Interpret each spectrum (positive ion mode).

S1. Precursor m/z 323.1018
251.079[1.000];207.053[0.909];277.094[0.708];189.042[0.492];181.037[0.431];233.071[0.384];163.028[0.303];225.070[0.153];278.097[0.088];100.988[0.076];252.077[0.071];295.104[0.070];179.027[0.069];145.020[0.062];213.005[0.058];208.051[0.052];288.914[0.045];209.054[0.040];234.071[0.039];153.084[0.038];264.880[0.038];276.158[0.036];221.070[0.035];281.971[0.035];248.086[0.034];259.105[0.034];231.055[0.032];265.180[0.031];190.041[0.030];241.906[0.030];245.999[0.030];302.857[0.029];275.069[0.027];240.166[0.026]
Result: Likely metal adduct ion. Estimated probability 0.51. RT = 1.0 min

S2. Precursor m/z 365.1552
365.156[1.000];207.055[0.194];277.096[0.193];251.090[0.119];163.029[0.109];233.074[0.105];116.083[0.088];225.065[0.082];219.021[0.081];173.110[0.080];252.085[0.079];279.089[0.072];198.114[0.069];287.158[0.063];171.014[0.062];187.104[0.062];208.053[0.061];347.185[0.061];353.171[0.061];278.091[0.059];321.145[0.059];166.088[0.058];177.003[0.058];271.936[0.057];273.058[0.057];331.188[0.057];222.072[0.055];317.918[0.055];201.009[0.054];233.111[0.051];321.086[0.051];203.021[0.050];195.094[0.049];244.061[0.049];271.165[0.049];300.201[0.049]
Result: Ion formula probably C14H30KO8+. This ion alone may not settle the call. RT = 2.5 min

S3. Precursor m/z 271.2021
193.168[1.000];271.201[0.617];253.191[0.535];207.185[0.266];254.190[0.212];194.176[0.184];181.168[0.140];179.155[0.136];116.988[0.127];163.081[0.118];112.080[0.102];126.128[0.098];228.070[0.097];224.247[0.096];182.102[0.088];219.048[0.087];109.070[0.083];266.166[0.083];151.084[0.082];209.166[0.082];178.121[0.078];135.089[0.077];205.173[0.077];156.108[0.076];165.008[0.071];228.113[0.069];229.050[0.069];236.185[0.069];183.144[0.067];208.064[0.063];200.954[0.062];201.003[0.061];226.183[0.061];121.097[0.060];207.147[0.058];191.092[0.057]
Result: Mass differences fit H2O to 253.191, CH2O2 + H2O to 207.185. Ranked ion formulas (unconfirmed): C14H27N2O3+, score 0.85. Top candidate: [M+H]+ of C14H26N2O3. Under C14H27N2O3+: assigned ions: 253.191 C14H25N2O2+, 209.166 C12H21N2O+, 207.185 C13H23N2+, 207.147 C12H19N2O+, 193.168 C12H21N2+, 179.155 C11H19N2+, 178.121 C11H16NO+, 126.128 C8H16N+, 121.097 C4H13N2O2+. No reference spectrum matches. RT = 2.6 min

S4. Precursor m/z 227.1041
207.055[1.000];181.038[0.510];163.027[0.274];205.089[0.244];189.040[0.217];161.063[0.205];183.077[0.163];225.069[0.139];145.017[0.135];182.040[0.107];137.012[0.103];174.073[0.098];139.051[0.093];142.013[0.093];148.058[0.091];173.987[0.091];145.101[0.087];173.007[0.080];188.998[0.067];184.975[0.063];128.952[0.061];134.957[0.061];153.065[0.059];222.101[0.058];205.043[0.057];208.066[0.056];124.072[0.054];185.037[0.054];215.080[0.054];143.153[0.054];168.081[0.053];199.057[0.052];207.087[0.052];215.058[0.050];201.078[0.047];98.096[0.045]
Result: Small ions: 145.101 C11H13+, 142.013 C5H4NO4+. No confident formula. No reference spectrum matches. RT = 2.9 min

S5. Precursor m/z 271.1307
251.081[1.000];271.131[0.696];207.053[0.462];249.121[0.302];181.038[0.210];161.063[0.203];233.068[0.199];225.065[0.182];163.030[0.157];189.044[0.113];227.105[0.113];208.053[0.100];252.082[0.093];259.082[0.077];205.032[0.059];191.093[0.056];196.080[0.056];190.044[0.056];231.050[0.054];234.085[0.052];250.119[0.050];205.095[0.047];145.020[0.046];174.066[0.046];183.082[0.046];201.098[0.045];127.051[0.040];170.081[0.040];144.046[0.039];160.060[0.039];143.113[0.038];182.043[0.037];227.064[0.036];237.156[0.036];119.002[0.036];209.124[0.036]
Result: Likely calcium adduct ion: CaC9H24N2O3Na+. Estimated probability 0.55. RT = 3.1 min

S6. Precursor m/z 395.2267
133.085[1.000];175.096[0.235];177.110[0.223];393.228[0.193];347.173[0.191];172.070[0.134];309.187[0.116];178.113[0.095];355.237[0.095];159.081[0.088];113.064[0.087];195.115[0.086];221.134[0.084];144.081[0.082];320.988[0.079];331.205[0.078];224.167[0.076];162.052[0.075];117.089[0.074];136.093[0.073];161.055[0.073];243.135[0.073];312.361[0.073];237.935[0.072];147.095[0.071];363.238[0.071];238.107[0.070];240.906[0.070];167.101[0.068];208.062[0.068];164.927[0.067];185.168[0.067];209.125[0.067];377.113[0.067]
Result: Small ions: 172.070 C6H10N3O3+, 144.081 C10H10N+. No confident formula. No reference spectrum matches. RT = 3.5 min

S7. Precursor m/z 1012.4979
226.118[1.000] <C10H16N3O3+>;247.108[0.403] <C13H15N2O3+>;389.175[0.288];198.124[0.279] <C9H16N3O2+>;136.074[0.259];520.271[0.208];376.150[0.179];227.123[0.171];231.094[0.134];265.114[0.117];132.102[0.116] <C6H14NO2+>;423.219[0.095];493.227[0.082];295.165[0.080];213.089[0.079];503.253[0.071];261.121[0.070];406.206[0.067];718.355[0.065];362.178[0.062];292.128[0.060];1012.503[0.056] <C48H70N9O15+ (precursor)>;183.114[0.053] <C9H15N2O2+>;202.089[0.053];243.142[0.052];248.117[0.052] <C16H14N3+>;348.156[0.049];394.158[0.049];230.080[0.049] <C13H12NO3+>;391.199[0.048];377.150[0.045];442.163[0.042];201.120[0.041];237.124[0.040] <C12H17N2O3+>;521.275[0.040];405.218[0.039]
Result: Ion formula probably C48H70N9O15+. Estimated probability 0.61. RT = 3.7 min.
Possible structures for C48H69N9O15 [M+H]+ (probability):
  0.21 CCC(C)C(NC(=O)C(Cc1ccc(O)cc1)NC(=O)C(CCC(N)=O)NC(=O)C1CCCN1C(=O)C(NC(=O)C(CCC(=O)O)NC(=O)C(NC(=O)C(N)Cc1ccc(O)cc1)C(C)O)C(C)C)C(=O)O
  0.79 something else

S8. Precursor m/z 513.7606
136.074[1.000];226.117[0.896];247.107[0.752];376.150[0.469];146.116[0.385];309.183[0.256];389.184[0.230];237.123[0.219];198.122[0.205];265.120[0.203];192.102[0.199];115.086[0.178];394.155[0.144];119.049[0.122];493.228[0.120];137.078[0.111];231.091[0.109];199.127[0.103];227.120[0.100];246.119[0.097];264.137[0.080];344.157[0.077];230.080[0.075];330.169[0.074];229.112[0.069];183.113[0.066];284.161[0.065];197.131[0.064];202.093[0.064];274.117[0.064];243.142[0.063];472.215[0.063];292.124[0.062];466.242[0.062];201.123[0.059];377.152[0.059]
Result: Small ions: 115.086 C5H11N2O+. No confident formula. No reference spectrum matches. RT = 3.8 min

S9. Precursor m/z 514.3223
215.128[1.000] <C11H19O4+>;259.153[0.142] <C13H23O5+>;216.131[0.133];303.180[0.053];304.183[0.034];197.115[0.026];217.131[0.018];198.117[0.017];485.233[0.016];189.113[0.016];114.092[0.014];347.211[0.014];241.142[0.014];260.158[0.013];153.141[0.012];479.287[0.012];285.174[0.012];133.088[0.012];130.064[0.012];112.110[0.011];199.129[0.011];139.026[0.011];163.105[0.011];99.991[0.010]
Result: Likely formula C23H44O11 ([M+NH4]+, ion C23H48NO11+). Estimated probability 0.86. RT = 4.0 min.
Possible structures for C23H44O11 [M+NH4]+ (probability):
  0.15 O=C(O)CCCCCCCC(=O)OCCOCCOCCOCCOCCOCCOCCO (in silico)
  0.07 O=C(CCCCCCCC(=O)OCCOCCOCCOCCO)OCCOCCOCCO (in silico)
  0.78 something else

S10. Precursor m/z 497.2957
215.127[1.000] <C11H19O4+>;216.132[0.171];259.162[0.136];197.118[0.089] <C11H17O3+>;391.231[0.064] <C19H35O8+>;225.972[0.063];137.074[0.056];171.142[0.053];339.040[0.051];125.098[0.050];316.984[0.050];329.084[0.050];375.972[0.050];185.115[0.049];112.112[0.047];260.159[0.046];313.976[0.044];176.067[0.044];189.110[0.044] <C9H17O4+>;133.067[0.042];303.180[0.042] <C15H27O6+>;161.004[0.042];463.123[0.042];291.068[0.040];178.977[0.039];186.119[0.039];249.143[0.039];329.189[0.039];356.302[0.039];128.076[0.037];210.167[0.037];275.945[0.037];165.084[0.036];318.162[0.036];223.060[0.035];236.027[0.035]
Result: Ion formula probably C23H45O11+. This ion alone may not settle the call. Estimated probability 0.88. RT = 4.0 min

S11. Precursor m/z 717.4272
215.127[1.000] <C11H19O4+>;259.155[0.193] <C13H23O5+>;303.179[0.119] <C15H27O6+>;216.134[0.110];125.096[0.053] <C8H13O+>;347.202[0.050] <C24H27O2+>;133.083[0.043];156.117[0.033];213.152[0.032];189.116[0.030];329.197[0.029];396.185[0.029];243.149[0.029];109.099[0.028];282.178[0.028];285.170[0.027];194.037[0.027];478.301[0.026];391.230[0.025];510.158[0.025];535.136[0.024];550.066[0.024];199.136[0.023];445.153[0.023];334.158[0.023];567.294[0.023];603.055[0.023];500.798[0.022];177.092[0.022];675.829[0.021];208.123[0.021];214.154[0.021];256.081[0.021];717.433[0.021] <C33H65O16+ (precursor)>;337.237[0.020];371.893[0.020]
Result: Ion formula probably C33H65O16+. This ion alone may not settle the call. Estimated probability 0.87. RT = 4.2 min

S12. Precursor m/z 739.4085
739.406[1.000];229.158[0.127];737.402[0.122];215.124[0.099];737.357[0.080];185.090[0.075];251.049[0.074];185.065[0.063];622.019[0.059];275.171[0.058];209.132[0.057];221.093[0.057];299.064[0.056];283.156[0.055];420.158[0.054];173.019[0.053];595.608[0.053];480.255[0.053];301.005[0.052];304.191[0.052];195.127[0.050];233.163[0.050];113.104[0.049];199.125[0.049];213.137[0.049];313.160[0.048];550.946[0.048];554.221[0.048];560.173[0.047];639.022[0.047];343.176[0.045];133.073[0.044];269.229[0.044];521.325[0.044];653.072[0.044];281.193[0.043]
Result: Ion formula probably C33H64NaO16+. This ion alone may not settle the call. RT = 4.2 min

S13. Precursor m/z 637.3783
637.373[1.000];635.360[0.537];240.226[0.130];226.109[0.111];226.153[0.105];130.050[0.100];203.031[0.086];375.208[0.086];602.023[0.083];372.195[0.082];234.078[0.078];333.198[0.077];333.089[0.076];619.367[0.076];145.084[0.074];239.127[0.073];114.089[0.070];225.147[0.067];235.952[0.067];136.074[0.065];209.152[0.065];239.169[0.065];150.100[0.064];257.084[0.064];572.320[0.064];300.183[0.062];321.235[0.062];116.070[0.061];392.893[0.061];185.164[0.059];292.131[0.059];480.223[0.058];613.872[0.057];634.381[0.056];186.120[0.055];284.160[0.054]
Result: Mass differences fit H2O to 619.367. Small ions: 116.070 C5H10NO2+. No confident formula. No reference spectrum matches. RT = 4.9 min

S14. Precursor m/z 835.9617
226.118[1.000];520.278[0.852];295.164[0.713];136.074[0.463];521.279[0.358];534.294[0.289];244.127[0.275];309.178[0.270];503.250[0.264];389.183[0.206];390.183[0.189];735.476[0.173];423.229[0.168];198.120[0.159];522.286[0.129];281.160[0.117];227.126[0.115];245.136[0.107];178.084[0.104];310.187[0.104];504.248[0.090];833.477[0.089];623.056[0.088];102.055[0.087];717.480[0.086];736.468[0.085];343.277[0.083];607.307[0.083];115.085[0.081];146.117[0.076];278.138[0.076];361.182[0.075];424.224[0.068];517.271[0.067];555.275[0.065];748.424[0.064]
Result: Small ions: 115.085 C5H11N2O+, 102.055 C4H8NO2+. No confident formula. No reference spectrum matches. RT = 5.1 min

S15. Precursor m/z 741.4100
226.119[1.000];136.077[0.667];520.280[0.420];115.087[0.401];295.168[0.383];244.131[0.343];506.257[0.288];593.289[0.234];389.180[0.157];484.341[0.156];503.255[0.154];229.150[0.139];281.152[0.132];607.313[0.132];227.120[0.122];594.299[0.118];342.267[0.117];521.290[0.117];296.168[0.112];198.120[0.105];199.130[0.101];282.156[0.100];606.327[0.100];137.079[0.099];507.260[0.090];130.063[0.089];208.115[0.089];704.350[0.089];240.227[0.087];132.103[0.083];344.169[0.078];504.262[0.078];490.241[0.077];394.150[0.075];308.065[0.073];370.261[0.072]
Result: Small ions: 136.077 C8H10NO+, 132.103 C6H14NO2+, 115.087 C5H11N2O+. Often a marker: 136.077 (tyrosine immonium); isomers are possible. No confident formula. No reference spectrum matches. RT = 5.2 min

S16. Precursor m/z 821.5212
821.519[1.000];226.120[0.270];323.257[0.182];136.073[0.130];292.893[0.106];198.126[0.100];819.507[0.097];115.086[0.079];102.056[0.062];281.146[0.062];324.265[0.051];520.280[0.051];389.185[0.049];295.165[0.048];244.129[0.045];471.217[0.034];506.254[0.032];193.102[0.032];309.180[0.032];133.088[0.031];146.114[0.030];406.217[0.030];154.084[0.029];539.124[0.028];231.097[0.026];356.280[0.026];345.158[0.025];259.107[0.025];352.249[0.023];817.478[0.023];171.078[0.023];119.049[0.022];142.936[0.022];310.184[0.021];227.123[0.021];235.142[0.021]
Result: Small ions: 115.086 C5H11N2O+, 102.056 C4H8NO2+. No confident formula. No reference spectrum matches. RT = 5.3 min

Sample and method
Source: Actinomycetes
Preparation in this study: Actinomycete culture extracts (ethyl acetate, DCM/MeOH and other fractions); UltiMate 3000 UPLC with Bruker Maxis Q-TOF, ESI.
Data set: T ISH SEVEN STRAIN MODELLING
